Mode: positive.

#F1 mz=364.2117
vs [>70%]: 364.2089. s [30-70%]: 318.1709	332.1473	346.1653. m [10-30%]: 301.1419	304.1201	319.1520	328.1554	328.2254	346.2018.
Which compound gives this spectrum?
Ion formula probably C20H30NO5+. Retention 6.1 min.

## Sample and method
Source given for the study: environmental samples
Acquired on: LTQ Orbitrap Elite
Extract: PPL solid-phase extraction
Latitude and longitude as deposited: 32.63 N, 117.14 W
Material: seawater or river water
Setting: surf zone
Method: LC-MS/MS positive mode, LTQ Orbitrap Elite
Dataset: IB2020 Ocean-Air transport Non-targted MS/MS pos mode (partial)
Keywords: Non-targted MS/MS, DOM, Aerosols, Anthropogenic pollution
